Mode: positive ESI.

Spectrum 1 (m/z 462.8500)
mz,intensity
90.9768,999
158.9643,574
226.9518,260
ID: Probably not a sample metabolite as such: salt cluster ion, C4H8O10Cl2Na6K+. RT 436 s.

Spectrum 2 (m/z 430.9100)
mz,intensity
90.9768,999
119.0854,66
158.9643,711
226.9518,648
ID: Reads as inorganic or metal-containing ion. RT 435 s.

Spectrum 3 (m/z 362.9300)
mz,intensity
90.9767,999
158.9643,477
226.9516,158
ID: Probably not a sample metabolite as such: salt cluster ion, C2H9O10SNa6+. RT 434 s.

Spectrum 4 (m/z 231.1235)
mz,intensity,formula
83.0606,184,C4H7N2+
87.9771,230,
90.9769,105,
104.0084,282,
105.0037,77,
107.0605,88,C6H7N2+
148.0871,244,C8H10N3+ (C4H5NO lost)
149.0713,370,C8H9N2O+ (C4H6N2 lost)
150.0662,427,C7H8N3O+ (C5H7N lost)
162.9981,290,
165.9627,74,
189.1139,180,C10H13N4+ (C2H2O lost)
190.0970,266,C10H12N3O+ (C2H3N lost)
231.1235,999,C12H15N4O+ (precursor)
ID: Tentative composition C12H15N4O+. The call may need more than this one scan. RT 440 s.

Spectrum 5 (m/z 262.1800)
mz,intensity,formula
57.0704,41,C4H9+
58.0656,232,C3H8N+
59.0610,38,
83.1029,20,
90.9770,40,
95.0857,27,C7H11+
107.9673,22,
124.0875,34,
135.1168,24,C10H15+
172.9259,19,
172.9412,26,
189.0906,51,C12H13O2+ (C4H11N lost)
245.2280,22,
262.1801,999,C16H24NO2+ (precursor)
ID: Tentative composition C16H24NO2+. RT 440 s.
Chance of each structure for C16H23NO2 [M+H]+: (2,2,6,6-tetramethylpiperidin-4-yl) benzoate, CC1(C)CC(OC(=O)c2ccccc2)CC(C)(C)N1 0.14 | other 0.86

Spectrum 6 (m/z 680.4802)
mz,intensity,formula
57.0704,252,C4H9+ from *C(C)(C)C
327.0783,119,C18H16O4P+
383.1408,280,C22H24O4P+
384.1442,55,
439.2036,486,C26H32O4P+
440.2080,133,
495.2660,999,C30H40O4P+
496.2694,288,
551.3289,417,C34H48O4P+
552.3322,168,
607.3915,409,C38H56O4P+ (C4H11N lost)
608.3948,161,
663.4549,233,C42H64O4P+ (NH3 lost)
664.4573,110,
ID: Likely Tris(2,4-di-tert-butylphenyl)phosphate, CC(C)(C)c1ccc(OP(=O)(Oc2ccc(C(C)(C)C)cc2C(C)(C)C)Oc2ccc(C(C)(C)C)cc2C(C)(C)C)c(C(C)(C)C)c1 (C42H63O4P, [M+NH4]+). RT 432 s.
Chance of each structure for C42H63O4P [M+NH4]+: Tris(2,4-di-tert-butylphenyl)phosphate, CC(C)(C)c1ccc(OP(=O)(Oc2ccc(C(C)(C)C)cc2C(C)(C)C)Oc2ccc(C(C)(C)C)cc2C(C)(C)C)c(C(C)(C)C)c1 0.86 | other 0.14

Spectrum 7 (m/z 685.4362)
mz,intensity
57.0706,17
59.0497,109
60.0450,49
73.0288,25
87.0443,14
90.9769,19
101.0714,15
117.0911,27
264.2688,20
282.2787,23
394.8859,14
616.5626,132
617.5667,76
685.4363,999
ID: Composition C42H63NaO4P+; not identified further. This ion alone may not settle the call. RT 432 s.

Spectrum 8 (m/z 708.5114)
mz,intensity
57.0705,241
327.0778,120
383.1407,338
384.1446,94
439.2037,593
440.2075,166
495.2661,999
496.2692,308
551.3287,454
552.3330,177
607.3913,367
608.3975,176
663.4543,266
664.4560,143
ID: Precursor loses C2H7N to 663.4543. By mass alone: 57.0705 C4H9+. RT 432 s.

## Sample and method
Species: Homo sapiens
MS platform: Q Exactive
Extract: ethanol-water (9:1)
Material: feces
Time: day 14
Method: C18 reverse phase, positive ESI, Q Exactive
